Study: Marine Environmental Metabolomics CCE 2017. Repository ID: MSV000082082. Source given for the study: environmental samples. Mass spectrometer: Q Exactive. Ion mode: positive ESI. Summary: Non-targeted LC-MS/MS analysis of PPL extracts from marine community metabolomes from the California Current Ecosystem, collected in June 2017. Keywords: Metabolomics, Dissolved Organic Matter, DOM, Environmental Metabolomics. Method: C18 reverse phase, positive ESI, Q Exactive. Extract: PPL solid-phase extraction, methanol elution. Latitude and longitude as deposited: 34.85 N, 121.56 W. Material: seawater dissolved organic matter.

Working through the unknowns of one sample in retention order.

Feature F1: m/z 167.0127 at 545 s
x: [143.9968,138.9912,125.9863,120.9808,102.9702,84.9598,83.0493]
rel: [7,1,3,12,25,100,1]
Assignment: Likely inorganic or metal-containing ion.

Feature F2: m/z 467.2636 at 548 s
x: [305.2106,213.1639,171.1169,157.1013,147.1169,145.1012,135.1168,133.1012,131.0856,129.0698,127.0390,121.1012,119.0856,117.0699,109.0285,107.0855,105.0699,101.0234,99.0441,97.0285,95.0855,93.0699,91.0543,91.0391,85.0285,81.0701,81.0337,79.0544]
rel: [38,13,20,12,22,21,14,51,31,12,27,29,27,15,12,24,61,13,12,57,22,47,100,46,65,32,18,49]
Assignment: Probably MGMG 16:4, C25H40O9, as [M+H-H2O]+.
Peak formulas, by exact mass: 305.2106 = C19H29O3+ | 213.1639 = C16H21+ | 171.1169 = C13H15+ | 157.1013 = C12H13+ | 147.1169 = C11H15+ | 145.1012 = C11H13+ | 135.1168 = C10H15+ | 133.1012 = C10H13+ | 131.0856 = C10H11+ | 129.0698 = C10H9+ | 127.0390 = C6H7O3+ | 121.1012 = C9H13+ | 119.0856 = C9H11+ | 117.0699 = C9H9+ | 109.0285 = C6H5O2+ | 107.0855 = C8H11+ | 105.0699 = C8H9+ | 101.0234 = C4H5O3+ | 99.0441 = C5H7O2+ | 97.0285 = C5H5O2+ | 95.0855 = C7H11+ | 93.0699 = C7H9+ | 91.0543 = C7H7+ | 91.0391 = C3H7O3+ | 85.0285 = C4H5O2+ | 81.0701 = C6H9+ | 81.0337 = C5H5O+ | 79.0544 = C6H7+

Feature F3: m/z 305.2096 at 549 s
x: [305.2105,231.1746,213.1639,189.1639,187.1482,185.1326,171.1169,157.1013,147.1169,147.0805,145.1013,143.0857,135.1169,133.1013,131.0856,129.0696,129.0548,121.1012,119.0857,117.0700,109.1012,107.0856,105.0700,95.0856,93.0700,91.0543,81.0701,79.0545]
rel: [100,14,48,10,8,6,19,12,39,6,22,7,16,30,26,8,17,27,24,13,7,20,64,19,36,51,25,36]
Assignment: Tentatively the lipid MG 16:4 (C19H30O4, [M+H-H2O]+).
Peak formulas, by exact mass: 305.2105 = precursor | 231.1746 = C16H23O+ (C3H6O2 lost) | 213.1639 = C16H21+ (C3H8O3 lost) | 189.1639 = C14H21+ | 187.1482 = C14H19+ | 185.1326 = C14H17+ | 171.1169 = C13H15+ | 157.1013 = C12H13+ | 147.1169 = C11H15+ | 147.0805 = C10H11O+ | 145.1013 = C11H13+ | 143.0857 = C11H11+ | 135.1169 = C10H15+ | 133.1013 = C10H13+ | 131.0856 = C10H11+ | 129.0696 = C10H9+ | 129.0548 = C6H9O3+ | 121.1012 = C9H13+ | 119.0857 = C9H11+ | 117.0700 = C9H9+ | 109.1012 = C8H13+ | 107.0856 = C8H11+ | 105.0700 = C8H9+ | 95.0856 = C7H11+ | 93.0700 = C7H9+ | 91.0543 = C7H7+ | 81.0701 = C6H9+ | 79.0545 = C6H7+

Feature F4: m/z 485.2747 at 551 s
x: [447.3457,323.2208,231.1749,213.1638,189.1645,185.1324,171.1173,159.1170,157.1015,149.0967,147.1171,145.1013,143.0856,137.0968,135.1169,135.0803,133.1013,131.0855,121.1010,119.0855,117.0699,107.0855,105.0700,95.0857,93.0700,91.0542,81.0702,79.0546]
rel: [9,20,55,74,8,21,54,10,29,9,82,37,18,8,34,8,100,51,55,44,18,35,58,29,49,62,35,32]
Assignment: Tentatively the lipid MGMG 16:4 (C25H40O9, [M+H]+).
Peak formulas, by exact mass: 323.2208 = C19H31O4+ | 231.1749 = C16H23O+ | 213.1638 = C16H21+ | 189.1645 = C14H21+ | 185.1324 = C14H17+ | 171.1173 = C13H15+ | 159.1170 = C12H15+ | 157.1015 = C12H13+ | 149.0967 = C10H13O+ | 147.1171 = C11H15+ | 145.1013 = C11H13+ | 143.0856 = C11H11+ | 137.0968 = C9H13O+ | 135.1169 = C10H15+ | 135.0803 = C9H11O+ | 133.1013 = C10H13+ | 131.0855 = C10H11+ | 121.1010 = C9H13+ | 119.0855 = C9H11+ | 117.0699 = C9H9+ | 107.0855 = C8H11+ | 105.0700 = C8H9+ | 95.0857 = C7H11+ | 93.0700 = C7H9+ | 91.0542 = C7H7+ | 81.0702 = C6H9+ | 79.0546 = C6H7+

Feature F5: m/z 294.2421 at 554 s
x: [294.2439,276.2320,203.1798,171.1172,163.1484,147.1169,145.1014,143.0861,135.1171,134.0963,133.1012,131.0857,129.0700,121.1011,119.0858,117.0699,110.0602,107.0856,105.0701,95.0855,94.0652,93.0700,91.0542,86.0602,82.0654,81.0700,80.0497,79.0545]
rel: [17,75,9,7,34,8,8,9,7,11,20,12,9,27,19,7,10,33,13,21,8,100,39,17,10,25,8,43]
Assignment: Tentatively the lipid SPB 18:4;O2 (C18H31NO2, [M+H]+).
Peak formulas, by exact mass: 294.2439 = precursor | 276.2320 = C18H30NO+ (H2O lost) | 203.1798 = C15H23+ (C3H9NO2 lost) | 163.1484 = C12H19+ | 147.1169 = C11H15+ | 145.1014 = C11H13+ | 143.0861 = C11H11+ | 135.1171 = C10H15+ | 134.0963 = C9H12N+ | 133.1012 = C10H13+ | 131.0857 = C10H11+ | 129.0700 = C10H9+ | 121.1011 = C9H13+ | 119.0858 = C9H11+ | 117.0699 = C9H9+ | 110.0602 = C6H8NO+ | 107.0856 = C8H11+ | 105.0701 = C8H9+ | 95.0855 = C7H11+ | 94.0652 = C6H8N+ | 93.0700 = C7H9+ | 91.0542 = C7H7+ | 86.0602 = C4H8NO+ | 82.0654 = C5H8N+ | 81.0700 = C6H9+ | 80.0497 = C5H6N+ | 79.0545 = C6H7+

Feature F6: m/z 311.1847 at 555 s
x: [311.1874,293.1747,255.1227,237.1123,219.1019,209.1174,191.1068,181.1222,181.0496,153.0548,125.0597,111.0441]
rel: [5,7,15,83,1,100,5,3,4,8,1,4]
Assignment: Likely formula C17H26O5 ([M+H]+, ion C17H27O5+).
Peak formulas, by exact mass: 311.1874 = precursor | 293.1747 = C17H25O4+ (H2O lost) | 255.1227 = C13H19O5+ (C4H8 lost) | 237.1123 = C13H17O4+ (C4H10O lost) | 209.1174 = C12H17O3+ | 191.1068 = C12H15O2+ | 181.0496 = C9H9O4+ | 153.0548 = C8H9O3+ | 111.0441 = C6H7O2+

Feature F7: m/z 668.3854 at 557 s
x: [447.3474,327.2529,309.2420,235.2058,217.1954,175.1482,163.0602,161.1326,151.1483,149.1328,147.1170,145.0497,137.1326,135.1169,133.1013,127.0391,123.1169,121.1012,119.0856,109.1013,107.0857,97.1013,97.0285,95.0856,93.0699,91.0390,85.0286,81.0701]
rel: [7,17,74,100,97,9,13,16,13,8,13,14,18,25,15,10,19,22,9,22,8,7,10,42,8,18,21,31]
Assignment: Tentative composition C31H58NO14+.
Peak formulas, by exact mass: 447.3474 = C28H47O4+ | 327.2529 = C19H35O4+ | 309.2420 = C19H33O3+ | 235.2058 = C16H27O+ | 217.1954 = C16H25+ | 175.1482 = C13H19+ | 163.0602 = C6H11O5+ | 161.1326 = C12H17+ | 151.1483 = C11H19+ | 149.1328 = C11H17+ | 147.1170 = C11H15+ | 145.0497 = C6H9O4+ | 137.1326 = C10H17+ | 135.1169 = C10H15+ | 133.1013 = C10H13+ | 127.0391 = C6H7O3+ | 123.1169 = C9H15+ | 121.1012 = C9H13+ | 119.0856 = C9H11+ | 109.1013 = C8H13+ | 107.0857 = C8H11+ | 97.1013 = C7H13+ | 97.0285 = C5H5O2+ | 95.0856 = C7H11+ | 93.0699 = C7H9+ | 91.0390 = C3H7O3+ | 85.0286 = C4H5O2+ | 81.0701 = C6H9+

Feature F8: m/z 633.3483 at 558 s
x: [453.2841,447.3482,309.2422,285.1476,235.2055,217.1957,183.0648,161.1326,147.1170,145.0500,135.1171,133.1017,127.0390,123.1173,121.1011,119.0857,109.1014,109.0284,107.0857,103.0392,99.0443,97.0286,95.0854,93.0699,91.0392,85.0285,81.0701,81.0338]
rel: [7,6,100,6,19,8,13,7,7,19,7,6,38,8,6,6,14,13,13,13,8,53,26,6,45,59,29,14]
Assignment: Tentative composition C31H53O13+.
Peak formulas, by exact mass: 453.2841 = C25H41O7+ | 447.3482 = C28H47O4+ | 309.2422 = C19H33O3+ | 285.1476 = C18H21O3+ | 235.2055 = C16H27O+ | 217.1957 = C16H25+ | 183.0648 = C9H11O4+ | 161.1326 = C12H17+ | 147.1170 = C11H15+ | 145.0500 = C6H9O4+ | 135.1171 = C10H15+ | 133.1017 = C10H13+ | 127.0390 = C6H7O3+ | 123.1173 = C9H15+ | 121.1011 = C9H13+ | 119.0857 = C9H11+ | 109.1014 = C8H13+ | 109.0284 = C6H5O2+ | 107.0857 = C8H11+ | 103.0392 = C4H7O3+ | 99.0443 = C5H7O2+ | 97.0286 = C5H5O2+ | 95.0854 = C7H11+ | 93.0699 = C7H9+ | 91.0392 = C3H7O3+ | 85.0285 = C4H5O2+ | 81.0701 = C6H9+ | 81.0338 = C5H5O+

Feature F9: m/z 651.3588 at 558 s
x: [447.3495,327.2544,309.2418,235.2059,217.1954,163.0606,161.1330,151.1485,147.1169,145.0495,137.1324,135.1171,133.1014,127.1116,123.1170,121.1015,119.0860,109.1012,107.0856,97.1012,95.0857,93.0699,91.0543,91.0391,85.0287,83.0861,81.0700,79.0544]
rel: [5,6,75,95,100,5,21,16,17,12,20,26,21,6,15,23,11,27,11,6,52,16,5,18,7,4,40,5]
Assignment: Tentative composition C31H55O14+.
Peak formulas, by exact mass: 327.2544 = C19H35O4+ | 309.2418 = C19H33O3+ | 235.2059 = C16H27O+ | 217.1954 = C16H25+ | 163.0606 = C6H11O5+ | 161.1330 = C12H17+ | 151.1485 = C11H19+ | 147.1169 = C11H15+ | 145.0495 = C6H9O4+ | 137.1324 = C10H17+ | 135.1171 = C10H15+ | 133.1014 = C10H13+ | 127.1116 = C8H15O+ | 123.1170 = C9H15+ | 121.1015 = C9H13+ | 119.0860 = C9H11+ | 109.1012 = C8H13+ | 107.0856 = C8H11+ | 97.1012 = C7H13+ | 95.0857 = C7H11+ | 93.0699 = C7H9+ | 91.0543 = C7H7+ | 91.0391 = C3H7O3+ | 85.0287 = C4H5O2+ | 83.0861 = C6H11+ | 81.0700 = C6H9+ | 79.0544 = C6H7+

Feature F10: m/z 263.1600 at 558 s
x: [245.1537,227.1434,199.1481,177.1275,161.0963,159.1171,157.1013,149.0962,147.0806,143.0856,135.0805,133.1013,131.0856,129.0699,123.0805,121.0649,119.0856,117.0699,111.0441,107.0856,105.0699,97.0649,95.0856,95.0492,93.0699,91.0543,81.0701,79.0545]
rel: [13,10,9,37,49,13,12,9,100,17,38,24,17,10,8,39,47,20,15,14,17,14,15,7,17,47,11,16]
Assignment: Small ions: 123.0805 C8H11O+, 111.0441 C6H7O2+, 107.0856 C8H11+, 97.0649 C6H9O+, 95.0856 C7H11+, 95.0492 C6H7O+, 93.0699 C7H9+, 81.0701 C6H9+, 79.0545 C6H7+. Ranked ion formulas (unconfirmed): C11H23N2O5+, score 0.35. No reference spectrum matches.

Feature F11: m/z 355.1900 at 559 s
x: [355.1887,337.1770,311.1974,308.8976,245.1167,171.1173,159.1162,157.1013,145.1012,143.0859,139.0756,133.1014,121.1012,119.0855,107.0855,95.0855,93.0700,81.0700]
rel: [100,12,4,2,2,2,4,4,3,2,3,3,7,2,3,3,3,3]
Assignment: The ion is C22H27O4+.
Peak formulas, by exact mass: 355.1887 = precursor | 245.1167 = C15H17O3+ | 171.1173 = C13H15+ | 159.1162 = C12H15+ | 157.1013 = C12H13+ | 145.1012 = C11H13+ | 143.0859 = C11H11+ | 139.0756 = C8H11O2+ | 133.1014 = C10H13+ | 121.1012 = C9H13+ | 119.0855 = C9H11+ | 107.0855 = C8H11+ | 95.0855 = C7H11+ | 93.0700 = C7H9+ | 81.0700 = C6H9+

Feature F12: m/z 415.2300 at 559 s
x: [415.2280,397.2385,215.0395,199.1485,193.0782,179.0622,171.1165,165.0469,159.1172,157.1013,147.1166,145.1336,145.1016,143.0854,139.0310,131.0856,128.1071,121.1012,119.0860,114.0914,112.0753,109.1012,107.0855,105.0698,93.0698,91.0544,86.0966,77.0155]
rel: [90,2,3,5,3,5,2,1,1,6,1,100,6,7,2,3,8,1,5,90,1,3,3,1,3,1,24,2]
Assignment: Small ions: 157.1013 C12H13+, 145.1336 C7H17N2O+, 145.1016 C11H13+, 143.0854 C11H11+, 128.1071 C7H14NO+, 114.0914 C6H12NO+, 86.0966 C5H12N+. Possible markers: 86.0966 (leucine or isoleucine immonium). No confident formula. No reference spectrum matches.

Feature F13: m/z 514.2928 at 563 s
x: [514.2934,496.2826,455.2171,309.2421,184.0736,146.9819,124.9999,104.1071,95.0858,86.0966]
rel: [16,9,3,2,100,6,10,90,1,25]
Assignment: Probably LPC 18:5, C26H44NO7P, as [M+H]+.
Peak formulas, by exact mass: 514.2934 = precursor | 496.2826 = C26H43NO6P+ (H2O lost) | 184.0736 = C5H15NO4P+ | 124.9999 = C2H6O4P+ | 104.1071 = C5H14NO+ | 86.0966 = C5H12N+

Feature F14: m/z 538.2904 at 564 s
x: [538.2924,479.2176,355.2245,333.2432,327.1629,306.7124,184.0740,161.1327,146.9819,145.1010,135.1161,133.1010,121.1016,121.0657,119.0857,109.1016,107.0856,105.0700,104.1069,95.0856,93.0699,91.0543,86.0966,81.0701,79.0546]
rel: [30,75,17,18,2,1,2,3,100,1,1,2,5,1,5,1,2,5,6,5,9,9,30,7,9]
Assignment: Likely formula C26H46NO7P ([M+Na]+, ion C26H46NNaO7P+). Class: Glycerophospholipids.
Peak formulas, by exact mass: 538.2924 = precursor | 479.2176 = C23H37NaO7P+ (C3H9N lost) | 333.2432 = C21H33O3+ | 146.9819 = C2H5NaO4P+ | 121.1016 = C9H13+ | 119.0857 = C9H11+ | 105.0700 = C8H9+ | 104.1069 = C5H14NO+ | 95.0856 = C7H11+ | 93.0699 = C7H9+ | 91.0543 = C7H7+ | 86.0966 = C5H12N+ | 81.0701 = C6H9+ | 79.0546 = C6H7+

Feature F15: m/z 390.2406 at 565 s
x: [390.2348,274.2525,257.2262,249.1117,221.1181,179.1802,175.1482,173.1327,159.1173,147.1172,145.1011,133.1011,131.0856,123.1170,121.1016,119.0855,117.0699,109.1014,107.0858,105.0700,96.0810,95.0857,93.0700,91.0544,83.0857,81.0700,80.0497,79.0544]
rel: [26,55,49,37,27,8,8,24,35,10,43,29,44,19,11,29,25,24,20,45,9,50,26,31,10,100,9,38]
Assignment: Small ions: 173.1327 C13H17+, 159.1173 C12H15+, 147.1172 C11H15+, 145.1011 C11H13+, 133.1011 C10H13+, 131.0856 C10H11+, 123.1170 C9H15+, 121.1016 C9H13+, 119.0855 C9H11+, 117.0699 C9H9+, 109.1014 C8H13+, 107.0858 C8H11+, 105.0700 C8H9+, 96.0810 C6H10N+, 95.0857 C7H11+, 93.0700 C7H9+, 91.0544 C7H7+, 83.0857 C6H11+, 81.0700 C6H9+, 80.0497 C5H6N+, 79.0544 C6H7+. Possible markers: 91.0544 (benzyl or tropylium). Ranked ion formulas (unconfirmed): C19H37NO5P+, score 0.08. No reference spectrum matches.

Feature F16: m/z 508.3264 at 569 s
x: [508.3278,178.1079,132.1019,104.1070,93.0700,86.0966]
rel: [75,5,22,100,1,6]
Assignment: Likely CCC=CCC=CCC=CCC=CCC=CCC(=O)OCC(O)COC(OCC[N+](C)(C)C)C(=O)[O-] or a close isomer (C28H45NO7, [M+H]+).
Peak formulas, by exact mass: 508.3278 = precursor | 178.1079 = C7H16NO4+ | 132.1019 = C6H14NO2+ | 104.1070 = C5H14NO+ | 86.0966 = C5H12N+
Possible structures for C28H45NO7 [M+H]+ (probability): 0.71 CCC=CCC=CCC=CCC=CCC=CCC(=O)OCC(O)COC(OCC[N+](C)(C)C)C(=O)[O-] | 0.29 other

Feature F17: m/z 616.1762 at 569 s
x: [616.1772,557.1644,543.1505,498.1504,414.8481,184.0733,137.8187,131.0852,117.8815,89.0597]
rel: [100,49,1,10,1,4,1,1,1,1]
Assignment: Ranked ion formulas (unconfirmed): C28H30N3O13+, score 0.19. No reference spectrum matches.

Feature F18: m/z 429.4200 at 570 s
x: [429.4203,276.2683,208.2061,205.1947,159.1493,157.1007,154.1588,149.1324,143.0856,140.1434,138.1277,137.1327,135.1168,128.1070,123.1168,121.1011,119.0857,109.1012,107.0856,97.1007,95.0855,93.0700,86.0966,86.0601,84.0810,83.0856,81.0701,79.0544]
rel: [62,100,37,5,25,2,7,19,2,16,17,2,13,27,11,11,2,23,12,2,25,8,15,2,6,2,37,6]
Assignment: Tentatively CC(C)=CCNCCCCN(CC=C(C)C)CC1C(C)=CCC2C(C)(C)CCCC12C or a related isomer (C29H52N2, [M+H]+).
Peak formulas, by exact mass: 429.4203 = precursor | 276.2683 = C19H34N+ | 208.2061 = C14H26N+ | 205.1947 = C15H25+ | 154.1588 = C10H20N+ | 149.1324 = C11H17+ | 140.1434 = C9H18N+ | 138.1277 = C9H16N+ | 135.1168 = C10H15+ | 123.1168 = C9H15+ | 121.1011 = C9H13+ | 109.1012 = C8H13+ | 107.0856 = C8H11+ | 95.0855 = C7H11+ | 93.0700 = C7H9+ | 86.0966 = C5H12N+ | 84.0810 = C5H10N+ | 81.0701 = C6H9+ | 79.0544 = C6H7+
Possible structures for C29H52N2 [M+H]+ (probability): 0.19 CC(C)=CCNCCCCN(CC=C(C)C)CC1C(C)=CCC2C(C)(C)CCCC12C | 0.10 CC(C)=CCCC(C)=CCCC(C)=CCNCCCCNCC=C(C)CCC=C(C)C (in silico) | 0.71 other

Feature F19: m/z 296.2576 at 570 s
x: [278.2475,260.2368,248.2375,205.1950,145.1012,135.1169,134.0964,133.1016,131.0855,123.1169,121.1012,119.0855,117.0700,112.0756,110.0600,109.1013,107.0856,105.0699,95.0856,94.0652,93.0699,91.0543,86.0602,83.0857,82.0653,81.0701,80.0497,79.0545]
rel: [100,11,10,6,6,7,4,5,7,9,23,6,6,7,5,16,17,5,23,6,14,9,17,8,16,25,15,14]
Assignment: Tentatively the lipid SPB 18:3;O2 (C18H33NO2, [M+H]+).
Peak formulas, by exact mass: 278.2475 = C18H32NO+ (H2O lost) | 260.2368 = C18H30N+ (2 H2O lost) | 248.2375 = C17H30N+ (CH4O2 lost) | 205.1950 = C15H25+ (C3H9NO2 lost) | 145.1012 = C11H13+ | 135.1169 = C10H15+ | 134.0964 = C9H12N+ | 133.1016 = C10H13+ | 131.0855 = C10H11+ | 123.1169 = C9H15+ | 121.1012 = C9H13+ | 119.0855 = C9H11+ | 117.0700 = C9H9+ | 112.0756 = C6H10NO+ | 110.0600 = C6H8NO+ | 109.1013 = C8H13+ | 107.0856 = C8H11+ | 105.0699 = C8H9+ | 95.0856 = C7H11+ | 94.0652 = C6H8N+ | 93.0699 = C7H9+ | 91.0543 = C7H7+ | 86.0602 = C4H8NO+ | 83.0857 = C6H11+ | 82.0653 = C5H8N+ | 81.0701 = C6H9+ | 80.0497 = C5H6N+ | 79.0545 = C6H7+
